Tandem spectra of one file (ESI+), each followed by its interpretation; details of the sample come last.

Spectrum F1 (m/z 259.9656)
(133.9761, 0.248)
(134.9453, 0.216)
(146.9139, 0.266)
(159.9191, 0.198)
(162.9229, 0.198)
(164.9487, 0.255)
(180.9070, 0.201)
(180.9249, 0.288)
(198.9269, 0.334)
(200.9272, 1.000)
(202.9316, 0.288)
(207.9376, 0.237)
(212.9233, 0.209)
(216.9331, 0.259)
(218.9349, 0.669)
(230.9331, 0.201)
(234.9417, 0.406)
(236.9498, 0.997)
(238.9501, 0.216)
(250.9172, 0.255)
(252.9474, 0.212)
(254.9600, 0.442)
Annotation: Reads as inorganic or metal-containing ion. Retention time: 13.5 min.

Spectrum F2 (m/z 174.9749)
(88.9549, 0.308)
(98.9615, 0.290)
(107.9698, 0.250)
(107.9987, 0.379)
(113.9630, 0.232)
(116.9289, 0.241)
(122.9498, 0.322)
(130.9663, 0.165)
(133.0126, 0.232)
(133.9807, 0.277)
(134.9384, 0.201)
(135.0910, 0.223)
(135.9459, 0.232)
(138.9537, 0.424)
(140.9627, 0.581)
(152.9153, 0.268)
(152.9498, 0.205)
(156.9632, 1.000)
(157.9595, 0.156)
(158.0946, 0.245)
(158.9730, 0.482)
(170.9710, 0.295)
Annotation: Reads as inorganic or metal-containing ion. Retention time: 13.8 min.

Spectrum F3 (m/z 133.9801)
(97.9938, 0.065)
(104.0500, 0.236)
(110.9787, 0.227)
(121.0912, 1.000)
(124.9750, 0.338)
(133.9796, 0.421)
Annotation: Reads as inorganic or metal-containing ion. A better scan would help confirm this. Retention time: 13.5 min.

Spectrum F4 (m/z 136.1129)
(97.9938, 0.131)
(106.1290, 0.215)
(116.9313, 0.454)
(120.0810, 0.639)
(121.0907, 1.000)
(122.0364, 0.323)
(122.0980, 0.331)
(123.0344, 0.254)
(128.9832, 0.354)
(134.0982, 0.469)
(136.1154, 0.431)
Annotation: The ion is C9H14N+. Much of the strong signal is not assigned to this ion. Retention time: 13.4 min.

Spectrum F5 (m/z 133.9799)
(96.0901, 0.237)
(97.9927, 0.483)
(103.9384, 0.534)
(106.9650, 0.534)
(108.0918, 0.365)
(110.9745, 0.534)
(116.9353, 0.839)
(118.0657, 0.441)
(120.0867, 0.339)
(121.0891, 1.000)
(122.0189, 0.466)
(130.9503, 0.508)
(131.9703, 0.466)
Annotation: Reads as inorganic or metal-containing ion. A better scan would help confirm this. Retention time: 13.6 min.

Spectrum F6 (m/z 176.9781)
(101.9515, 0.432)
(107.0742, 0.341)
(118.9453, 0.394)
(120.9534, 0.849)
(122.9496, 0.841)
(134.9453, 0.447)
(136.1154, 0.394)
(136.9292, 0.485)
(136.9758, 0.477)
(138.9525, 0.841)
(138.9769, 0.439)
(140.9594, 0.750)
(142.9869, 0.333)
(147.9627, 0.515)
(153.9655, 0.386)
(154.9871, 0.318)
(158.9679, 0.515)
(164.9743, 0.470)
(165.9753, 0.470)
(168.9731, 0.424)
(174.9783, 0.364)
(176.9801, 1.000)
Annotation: Reads as inorganic or metal-containing ion. Retention time: 13.7 min.

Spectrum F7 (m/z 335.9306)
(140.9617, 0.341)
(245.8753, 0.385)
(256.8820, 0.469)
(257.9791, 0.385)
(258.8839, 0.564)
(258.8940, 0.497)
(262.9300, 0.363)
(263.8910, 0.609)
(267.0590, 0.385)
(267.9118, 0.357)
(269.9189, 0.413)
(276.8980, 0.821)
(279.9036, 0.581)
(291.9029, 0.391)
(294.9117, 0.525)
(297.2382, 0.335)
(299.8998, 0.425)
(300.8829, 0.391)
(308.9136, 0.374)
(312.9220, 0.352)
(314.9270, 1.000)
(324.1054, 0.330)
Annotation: Reads as inorganic or metal-containing ion. Retention time: 13.7 min.

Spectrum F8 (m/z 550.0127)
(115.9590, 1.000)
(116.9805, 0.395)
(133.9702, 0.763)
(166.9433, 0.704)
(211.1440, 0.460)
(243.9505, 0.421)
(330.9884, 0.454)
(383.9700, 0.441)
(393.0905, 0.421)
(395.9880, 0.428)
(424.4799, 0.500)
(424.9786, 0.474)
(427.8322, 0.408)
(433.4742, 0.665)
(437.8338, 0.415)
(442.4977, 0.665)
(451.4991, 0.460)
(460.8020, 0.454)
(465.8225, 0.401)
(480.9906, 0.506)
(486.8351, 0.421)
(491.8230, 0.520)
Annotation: Reads as inorganic or metal-containing ion. Retention time: 13.5 min.

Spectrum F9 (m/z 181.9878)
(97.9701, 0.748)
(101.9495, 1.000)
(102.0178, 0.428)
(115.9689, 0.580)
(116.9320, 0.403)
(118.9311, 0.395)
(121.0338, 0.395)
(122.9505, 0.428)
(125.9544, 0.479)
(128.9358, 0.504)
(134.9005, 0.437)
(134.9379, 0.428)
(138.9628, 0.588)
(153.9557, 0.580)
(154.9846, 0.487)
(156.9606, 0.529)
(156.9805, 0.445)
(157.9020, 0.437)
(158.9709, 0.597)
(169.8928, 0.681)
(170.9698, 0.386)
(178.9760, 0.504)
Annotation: Reads as inorganic or metal-containing ion. Retention time: 13.5 min.

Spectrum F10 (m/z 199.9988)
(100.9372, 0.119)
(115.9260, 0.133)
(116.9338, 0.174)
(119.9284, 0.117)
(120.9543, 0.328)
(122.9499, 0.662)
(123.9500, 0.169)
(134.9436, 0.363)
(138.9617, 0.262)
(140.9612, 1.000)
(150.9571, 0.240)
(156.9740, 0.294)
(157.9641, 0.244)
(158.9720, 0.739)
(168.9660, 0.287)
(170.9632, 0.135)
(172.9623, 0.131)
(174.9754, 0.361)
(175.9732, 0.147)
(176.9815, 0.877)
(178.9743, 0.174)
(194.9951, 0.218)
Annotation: Reads as inorganic or metal-containing ion. Retention time: 13.4 min.

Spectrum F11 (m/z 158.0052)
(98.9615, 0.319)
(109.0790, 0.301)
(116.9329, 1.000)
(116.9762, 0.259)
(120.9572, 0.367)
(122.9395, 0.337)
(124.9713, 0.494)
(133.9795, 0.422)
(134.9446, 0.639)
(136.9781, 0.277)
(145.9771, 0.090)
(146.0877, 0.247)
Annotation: Reads as inorganic or metal-containing ion. Retention time: 13.7 min.

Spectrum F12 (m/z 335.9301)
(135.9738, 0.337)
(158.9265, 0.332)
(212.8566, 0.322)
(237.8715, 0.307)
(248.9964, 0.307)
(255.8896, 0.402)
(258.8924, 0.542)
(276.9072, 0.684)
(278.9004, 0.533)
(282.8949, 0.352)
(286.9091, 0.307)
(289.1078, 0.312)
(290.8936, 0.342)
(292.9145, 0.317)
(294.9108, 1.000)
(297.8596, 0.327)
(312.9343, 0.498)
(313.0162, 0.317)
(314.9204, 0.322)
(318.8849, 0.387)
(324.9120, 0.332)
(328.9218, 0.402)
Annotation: Reads as inorganic or metal-containing ion. Retention time: 13.6 min.

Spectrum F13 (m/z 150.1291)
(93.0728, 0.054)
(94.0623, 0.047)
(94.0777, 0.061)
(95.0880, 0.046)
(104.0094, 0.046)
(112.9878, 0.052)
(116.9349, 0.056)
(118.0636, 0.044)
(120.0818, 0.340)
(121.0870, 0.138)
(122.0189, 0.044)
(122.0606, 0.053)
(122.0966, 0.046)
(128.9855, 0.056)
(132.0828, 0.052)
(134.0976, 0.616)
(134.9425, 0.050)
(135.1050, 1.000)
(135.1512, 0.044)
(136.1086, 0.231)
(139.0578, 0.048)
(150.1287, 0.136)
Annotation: Formula candidates: C10H16N+ (score 0.66, explains 43%). If right, neutral C10H15N, [M+H]+. If C10H16N+: assigned ions: 134.0976 C9H12N+, 122.0966 C8H12N+, 120.0818 C8H10N+. Retention time: 13.8 min.

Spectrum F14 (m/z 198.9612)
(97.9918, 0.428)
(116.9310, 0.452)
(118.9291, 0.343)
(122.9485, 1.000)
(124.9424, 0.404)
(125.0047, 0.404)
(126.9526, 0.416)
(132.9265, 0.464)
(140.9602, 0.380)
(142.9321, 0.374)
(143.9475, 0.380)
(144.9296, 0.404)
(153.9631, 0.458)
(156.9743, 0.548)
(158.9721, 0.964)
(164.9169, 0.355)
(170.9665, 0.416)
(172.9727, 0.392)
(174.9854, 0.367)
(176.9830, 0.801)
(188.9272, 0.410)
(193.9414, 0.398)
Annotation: Reads as inorganic or metal-containing ion. Retention time: 13.3 min.

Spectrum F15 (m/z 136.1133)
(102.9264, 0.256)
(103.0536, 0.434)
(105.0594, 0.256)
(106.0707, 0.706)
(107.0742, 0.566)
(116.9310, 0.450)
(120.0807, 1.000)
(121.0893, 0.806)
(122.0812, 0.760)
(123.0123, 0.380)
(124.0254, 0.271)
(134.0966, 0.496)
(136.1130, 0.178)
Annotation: The ion is C9H14N+. Much of the strong signal is not assigned to this ion. Retention time: 13.4 min.

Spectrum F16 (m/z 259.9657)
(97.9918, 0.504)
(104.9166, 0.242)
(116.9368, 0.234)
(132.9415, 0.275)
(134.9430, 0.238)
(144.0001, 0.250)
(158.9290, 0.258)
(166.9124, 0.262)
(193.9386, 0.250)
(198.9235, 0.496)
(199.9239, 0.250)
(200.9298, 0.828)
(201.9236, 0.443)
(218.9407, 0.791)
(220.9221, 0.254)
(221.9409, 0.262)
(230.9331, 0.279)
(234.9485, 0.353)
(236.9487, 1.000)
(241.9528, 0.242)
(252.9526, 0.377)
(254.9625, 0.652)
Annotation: Reads as inorganic or metal-containing ion. Retention time: 13.5 min.

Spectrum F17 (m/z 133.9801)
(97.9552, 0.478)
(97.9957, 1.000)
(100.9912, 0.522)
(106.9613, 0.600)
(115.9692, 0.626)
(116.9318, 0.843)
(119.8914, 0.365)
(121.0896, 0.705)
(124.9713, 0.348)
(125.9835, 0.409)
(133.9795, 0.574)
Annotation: Reads as inorganic or metal-containing ion. Retention time: 13.8 min.

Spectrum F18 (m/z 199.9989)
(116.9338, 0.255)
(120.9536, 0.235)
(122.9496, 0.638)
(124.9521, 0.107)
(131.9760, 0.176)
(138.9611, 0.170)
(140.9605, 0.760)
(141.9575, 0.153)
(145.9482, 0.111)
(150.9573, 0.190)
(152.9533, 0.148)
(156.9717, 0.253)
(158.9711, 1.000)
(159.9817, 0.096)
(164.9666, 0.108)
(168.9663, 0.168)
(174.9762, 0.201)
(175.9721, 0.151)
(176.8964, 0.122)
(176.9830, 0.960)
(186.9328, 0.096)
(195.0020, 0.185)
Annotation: Reads as inorganic or metal-containing ion. Retention time: 13.5 min.

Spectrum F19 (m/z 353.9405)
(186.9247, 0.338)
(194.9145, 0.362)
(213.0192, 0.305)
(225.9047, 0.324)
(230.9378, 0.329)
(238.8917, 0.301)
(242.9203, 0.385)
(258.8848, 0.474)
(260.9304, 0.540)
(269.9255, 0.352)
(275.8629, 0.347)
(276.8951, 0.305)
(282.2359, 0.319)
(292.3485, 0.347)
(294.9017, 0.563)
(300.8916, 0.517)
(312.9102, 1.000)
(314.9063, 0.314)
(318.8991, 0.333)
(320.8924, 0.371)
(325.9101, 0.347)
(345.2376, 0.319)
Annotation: Reads as inorganic or metal-containing ion. Retention time: 13.7 min.

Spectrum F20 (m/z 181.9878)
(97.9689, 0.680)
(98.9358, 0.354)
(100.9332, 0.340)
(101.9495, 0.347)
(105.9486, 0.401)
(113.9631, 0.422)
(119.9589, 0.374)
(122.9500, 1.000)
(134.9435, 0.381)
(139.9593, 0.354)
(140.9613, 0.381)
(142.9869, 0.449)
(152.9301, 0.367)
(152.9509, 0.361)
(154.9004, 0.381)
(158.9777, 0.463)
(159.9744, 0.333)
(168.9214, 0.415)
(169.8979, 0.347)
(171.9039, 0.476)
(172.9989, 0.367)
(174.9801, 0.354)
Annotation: Reads as inorganic or metal-containing ion. Retention time: 13.5 min.

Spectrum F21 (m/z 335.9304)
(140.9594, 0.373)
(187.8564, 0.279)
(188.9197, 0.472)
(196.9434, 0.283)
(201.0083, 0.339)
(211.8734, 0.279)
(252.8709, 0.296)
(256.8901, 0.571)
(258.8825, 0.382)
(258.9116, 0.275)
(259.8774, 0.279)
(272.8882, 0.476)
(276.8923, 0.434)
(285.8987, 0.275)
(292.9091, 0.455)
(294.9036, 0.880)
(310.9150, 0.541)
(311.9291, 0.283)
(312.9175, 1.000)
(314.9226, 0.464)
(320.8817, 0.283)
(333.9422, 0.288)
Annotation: Reads as inorganic or metal-containing ion. Retention time: 13.4 min.

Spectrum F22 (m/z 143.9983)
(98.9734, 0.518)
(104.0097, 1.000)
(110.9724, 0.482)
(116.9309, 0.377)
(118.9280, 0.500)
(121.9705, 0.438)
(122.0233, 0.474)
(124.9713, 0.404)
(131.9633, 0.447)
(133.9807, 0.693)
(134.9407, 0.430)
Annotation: Reads as inorganic or metal-containing ion. Retention time: 13.6 min.

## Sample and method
Species: Homo sapiens
MS platform: maXis
Preparation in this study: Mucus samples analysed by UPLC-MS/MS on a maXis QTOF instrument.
Study design: Mucus samples from cystic fibrosis patients (paired lung and sinus), non-CF sinusitis patients and healthy controls were profiled by LC-MS/MS. The design allows comparing sample site (lung vs sinus) within patients.
Material: lung mucus (sputum)
Data set: CF sinusitis samples
Keywords: cystic fibrosis, sinusitis, sputum
